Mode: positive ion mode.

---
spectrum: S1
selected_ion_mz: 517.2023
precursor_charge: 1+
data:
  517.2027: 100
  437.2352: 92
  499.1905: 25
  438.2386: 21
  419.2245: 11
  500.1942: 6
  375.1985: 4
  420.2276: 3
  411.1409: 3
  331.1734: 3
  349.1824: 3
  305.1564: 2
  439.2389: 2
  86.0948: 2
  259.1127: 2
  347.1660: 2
Likely formula C18H39O13P ([M+Na]+, ion C18H39NaO13P+). Observed at 1.7 min.
Candidates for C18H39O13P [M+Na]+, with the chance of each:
  O=P(O)(O)OCCOCCOCCOCCOCCOCCOCCOCCOCCO (in silico), p=16%
  something else, p=84%
Fragment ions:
  419.2245 = C18H36NaO9+
  437.2352 = C18H38NaO10+
  499.1905 = C18H37NaO12P+
  517.2027 = C18H39NaO13P+ precursor

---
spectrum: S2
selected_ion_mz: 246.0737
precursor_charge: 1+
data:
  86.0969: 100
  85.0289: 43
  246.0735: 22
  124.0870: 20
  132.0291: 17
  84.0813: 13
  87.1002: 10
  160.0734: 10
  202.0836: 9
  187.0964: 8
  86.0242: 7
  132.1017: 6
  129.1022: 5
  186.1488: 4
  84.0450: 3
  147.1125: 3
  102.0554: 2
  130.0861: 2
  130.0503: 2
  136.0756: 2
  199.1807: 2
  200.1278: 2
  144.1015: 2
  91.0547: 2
Tentative composition C11H13NNaO4+. Observed at 1.6 min.

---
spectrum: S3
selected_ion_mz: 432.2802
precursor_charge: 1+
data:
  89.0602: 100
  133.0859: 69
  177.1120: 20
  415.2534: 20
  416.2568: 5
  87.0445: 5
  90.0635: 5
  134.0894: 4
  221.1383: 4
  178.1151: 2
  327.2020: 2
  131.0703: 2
Likely Nonaethylene glycol, OCCOCCOCCOCCOCCOCCOCCOCCOCCO (C18H38O10, [M+NH4]+). Class: Organooxygen compounds. Observed at 2.2 min.
Candidates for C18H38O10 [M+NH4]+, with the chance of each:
  Nonaethylene glycol, OCCOCCOCCOCCOCCOCCOCCOCCOCCO, p=88%
  something else, p=12%
Fragment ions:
  87.0445 = C4H7O2+
  89.0602 = C4H9O2+ (*CCOCCO)
  177.1120 = C8H17O4+ (*CCOCCOCCOCCO)
  221.1383 = C10H21O5+ (*CCOCCOCCOCCOCCO)
  415.2534 = C18H39O10+

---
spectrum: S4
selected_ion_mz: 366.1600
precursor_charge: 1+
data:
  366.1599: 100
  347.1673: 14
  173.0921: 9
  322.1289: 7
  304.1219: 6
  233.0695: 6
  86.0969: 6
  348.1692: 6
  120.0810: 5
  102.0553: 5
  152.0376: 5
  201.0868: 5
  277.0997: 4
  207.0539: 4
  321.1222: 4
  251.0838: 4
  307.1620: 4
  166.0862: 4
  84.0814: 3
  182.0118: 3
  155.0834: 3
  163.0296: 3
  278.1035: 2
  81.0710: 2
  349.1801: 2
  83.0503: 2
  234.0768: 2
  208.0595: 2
By mass alone: 173.0921 C7H13N2O3+, 120.0810 C8H10N+, 102.0553 C4H8NO2+, 86.0969 C5H12N+, 84.0814 C5H10N+, 83.0503 C5H7O+, 81.0710 C6H9+. Observed at 1.7 min.

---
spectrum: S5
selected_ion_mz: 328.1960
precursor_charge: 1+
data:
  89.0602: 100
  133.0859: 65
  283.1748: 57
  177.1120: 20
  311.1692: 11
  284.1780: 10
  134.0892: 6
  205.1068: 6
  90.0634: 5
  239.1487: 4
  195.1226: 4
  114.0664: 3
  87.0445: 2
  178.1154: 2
Likely O=COCCOCCOCCOCCOCCOCCO (C13H26O8, [M+NH4]+). Class: Carboxylic acids and derivatives. Observed at 1.9 min.
Candidates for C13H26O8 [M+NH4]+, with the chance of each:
  O=COCCOCCOCCOCCOCCOCCO, p=74%
  something else, p=26%
Fragment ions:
  89.0602 = C4H9O2+ (*CCOCCO)
  177.1120 = C8H17O4+ (*CCOCCOCCOCCO)
  195.1226 = C8H19O5+
  239.1487 = C10H23O6+
  283.1748 = C12H27O7+
  311.1692 = C13H27O8+

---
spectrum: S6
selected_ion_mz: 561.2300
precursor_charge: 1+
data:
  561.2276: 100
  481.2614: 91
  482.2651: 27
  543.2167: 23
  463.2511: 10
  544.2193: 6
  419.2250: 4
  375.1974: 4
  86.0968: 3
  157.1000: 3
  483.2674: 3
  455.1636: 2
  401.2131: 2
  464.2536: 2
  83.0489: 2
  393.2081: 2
Likely formula C20H43O14P ([M+Na]+, ion C20H43NaO14P+). Observed at 2.0 min.
Candidates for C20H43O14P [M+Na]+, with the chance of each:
  O=P(O)(O)OCCOCCOCCOCCOCCOCCOCCOCCOCCOCCO (in silico), p=16%
  something else, p=84%
Fragment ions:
  419.2250 = C18H36NaO9+
  463.2511 = C20H40NaO10+
  481.2614 = C20H42NaO11+
  543.2167 = C20H41NaO13P+
  561.2276 = C20H43NaO14P+ precursor

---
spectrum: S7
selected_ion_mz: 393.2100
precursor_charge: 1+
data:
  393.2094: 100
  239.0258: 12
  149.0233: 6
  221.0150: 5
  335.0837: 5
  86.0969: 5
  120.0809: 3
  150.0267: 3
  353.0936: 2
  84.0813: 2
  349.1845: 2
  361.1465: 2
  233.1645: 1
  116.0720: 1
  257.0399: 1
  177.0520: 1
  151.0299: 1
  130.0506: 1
By mass alone: 120.0809 C8H10N+, 86.0969 C5H12N+, 84.0813 C5H10N+. Observed at 1.8 min.

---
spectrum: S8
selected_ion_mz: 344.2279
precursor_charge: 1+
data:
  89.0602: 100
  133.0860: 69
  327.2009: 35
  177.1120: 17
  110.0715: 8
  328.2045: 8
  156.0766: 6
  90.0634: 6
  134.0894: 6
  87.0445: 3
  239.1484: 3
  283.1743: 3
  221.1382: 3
Likely heptaethylene glycol, OCCOCCOCCOCCOCCOCCOCCO (C14H30O8, [M+NH4]+). Class: Organooxygen compounds. Observed at 1.9 min.
Candidates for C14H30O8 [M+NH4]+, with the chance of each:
  heptaethylene glycol, OCCOCCOCCOCCOCCOCCOCCO, p=82%
  something else, p=18%
Fragment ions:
  89.0602 = C4H9O2+ (*CCOCCO)
  177.1120 = C8H17O4+ (*CCOCCOCCOCCO)
  327.2009 = C14H31O8+

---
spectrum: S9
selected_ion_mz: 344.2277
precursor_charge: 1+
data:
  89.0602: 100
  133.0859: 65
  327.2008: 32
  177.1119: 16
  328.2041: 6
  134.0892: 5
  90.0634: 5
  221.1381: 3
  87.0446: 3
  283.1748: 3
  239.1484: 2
Likely heptaethylene glycol, OCCOCCOCCOCCOCCOCCOCCO (C14H30O8, [M+NH4]+). Class: Organooxygen compounds. Observed at 1.8 min.
Candidates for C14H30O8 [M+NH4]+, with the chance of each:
  heptaethylene glycol, OCCOCCOCCOCCOCCOCCOCCO, p=82%
  something else, p=18%
Fragment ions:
  89.0602 = C4H9O2+ (*CCOCCO)
  177.1119 = C8H17O4+ (*CCOCCOCCOCCO)
  327.2008 = C14H31O8+

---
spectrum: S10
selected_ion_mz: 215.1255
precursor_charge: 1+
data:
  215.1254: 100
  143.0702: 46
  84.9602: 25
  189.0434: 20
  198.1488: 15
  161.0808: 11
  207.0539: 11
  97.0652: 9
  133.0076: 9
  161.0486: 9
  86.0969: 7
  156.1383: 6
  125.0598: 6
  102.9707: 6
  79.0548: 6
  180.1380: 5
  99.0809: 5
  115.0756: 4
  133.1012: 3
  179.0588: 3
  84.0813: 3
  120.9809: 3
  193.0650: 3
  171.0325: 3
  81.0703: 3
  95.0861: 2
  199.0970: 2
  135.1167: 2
By mass alone: 86.0969 C5H12N+, 84.0813 C5H10N+. Observed at 1.8 min.

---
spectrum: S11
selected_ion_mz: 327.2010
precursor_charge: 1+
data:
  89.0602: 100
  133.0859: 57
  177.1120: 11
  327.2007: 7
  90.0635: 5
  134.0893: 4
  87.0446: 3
Likely heptaethylene glycol, OCCOCCOCCOCCOCCOCCOCCO (C14H30O8, [M+H]+). Class: Organooxygen compounds. Observed at 1.8 min.
Candidates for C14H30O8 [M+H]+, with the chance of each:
  heptaethylene glycol, OCCOCCOCCOCCOCCOCCOCCO, p=85%
  something else, p=15%
Fragment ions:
  89.0602 = C4H9O2+ (*CCOCCO)
  177.1120 = C8H17O4+ (*CCOCCOCCOCCO)
  327.2007 = C14H31O8+ precursor

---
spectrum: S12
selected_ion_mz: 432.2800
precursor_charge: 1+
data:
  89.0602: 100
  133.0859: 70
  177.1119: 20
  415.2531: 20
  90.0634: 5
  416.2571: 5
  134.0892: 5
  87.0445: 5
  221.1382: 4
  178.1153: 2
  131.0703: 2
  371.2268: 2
Likely Nonaethylene glycol, OCCOCCOCCOCCOCCOCCOCCOCCOCCO (C18H38O10, [M+NH4]+). Class: Organooxygen compounds. Observed at 2.1 min.
Candidates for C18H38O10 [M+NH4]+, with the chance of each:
  Nonaethylene glycol, OCCOCCOCCOCCOCCOCCOCCOCCOCCO, p=88%
  something else, p=12%
Fragment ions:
  87.0445 = C4H7O2+
  89.0602 = C4H9O2+ (*CCOCCO)
  177.1119 = C8H17O4+ (*CCOCCOCCOCCO)
  415.2531 = C18H39O10+

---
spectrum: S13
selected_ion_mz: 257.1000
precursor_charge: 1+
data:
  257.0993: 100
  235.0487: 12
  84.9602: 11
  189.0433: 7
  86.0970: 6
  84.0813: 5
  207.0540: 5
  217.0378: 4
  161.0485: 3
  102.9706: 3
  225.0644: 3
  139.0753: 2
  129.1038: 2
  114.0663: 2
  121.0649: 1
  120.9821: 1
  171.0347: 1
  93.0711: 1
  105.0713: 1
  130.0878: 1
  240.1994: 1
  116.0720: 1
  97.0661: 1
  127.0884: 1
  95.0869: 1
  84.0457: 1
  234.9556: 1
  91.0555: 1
By mass alone: 93.0711 C7H9+, 86.0970 C5H12N+, 84.0813 C5H10N+. Observed at 1.8 min.

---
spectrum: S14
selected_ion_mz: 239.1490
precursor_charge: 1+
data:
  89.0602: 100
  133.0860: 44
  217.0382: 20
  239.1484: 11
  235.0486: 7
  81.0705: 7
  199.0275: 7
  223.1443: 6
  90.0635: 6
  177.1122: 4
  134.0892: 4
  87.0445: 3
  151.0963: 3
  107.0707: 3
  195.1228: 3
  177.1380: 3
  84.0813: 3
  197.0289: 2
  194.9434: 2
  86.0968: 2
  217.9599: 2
Likely pentaethylene glycol, OCCOCCOCCOCCOCCO (C10H22O6, [M+H]+). Class: Organooxygen compounds. Observed at 1.7 min.
Candidates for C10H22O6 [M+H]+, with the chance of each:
  pentaethylene glycol, OCCOCCOCCOCCOCCO, p=86%
  something else, p=14%
Fragment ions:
  81.0705 = C6H9+
  89.0602 = C4H9O2+ (*CCOCCO)
  177.1122 = C8H17O4+ (*CCOCCOCCOCCO)
  239.1484 = C10H23O6+ precursor

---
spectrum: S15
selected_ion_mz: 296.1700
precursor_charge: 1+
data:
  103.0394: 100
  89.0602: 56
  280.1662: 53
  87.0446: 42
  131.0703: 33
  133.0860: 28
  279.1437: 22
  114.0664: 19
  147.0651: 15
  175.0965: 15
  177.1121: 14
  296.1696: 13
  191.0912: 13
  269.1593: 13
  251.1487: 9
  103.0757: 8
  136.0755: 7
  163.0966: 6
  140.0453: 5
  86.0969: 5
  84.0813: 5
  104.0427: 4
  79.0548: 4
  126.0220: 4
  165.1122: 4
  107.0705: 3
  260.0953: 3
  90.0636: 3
Tentatively 1,4,7,10,13,16-hexaoxacyclooctadecan-2-one, O=C1COCCOCCOCCOCCOCCO1 (C12H22O7, [M+NH4]+). Observed at 1.8 min.
Candidates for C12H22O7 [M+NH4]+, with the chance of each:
  1,4,7,10,13,16-hexaoxacyclooctadecan-2-one, O=C1COCCOCCOCCOCCOCCO1, p=63%
  something else, p=37%
Fragment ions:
  79.0548 = C6H7+
  87.0446 = C4H7O2+
  89.0602 = C4H9O2+
  103.0394 = C4H7O3+
  103.0757 = C5H11O2+
  131.0703 = C6H11O3+
  147.0651 = C6H11O4+
  163.0966 = C7H15O4+
  175.0965 = C8H15O4+
  177.1121 = C8H17O4+
  191.0912 = C8H15O5+
  251.1487 = C11H23O6+
  269.1593 = C11H25O7+
  279.1437 = C12H23O7+
  296.1696 = C12H26NO7+ precursor

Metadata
Source: Homo sapiens
Instrument: Q Exactive
Preparation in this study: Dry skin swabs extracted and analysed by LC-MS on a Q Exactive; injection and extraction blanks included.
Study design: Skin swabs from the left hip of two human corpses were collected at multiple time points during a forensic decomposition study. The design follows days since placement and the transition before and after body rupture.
Material: skin swab, left hip (dry swab)
Clinical group: post rupture
Time: 12 days since placement
Study: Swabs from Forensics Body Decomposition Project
Tags: Corpse, Swab, Decomposition
Repository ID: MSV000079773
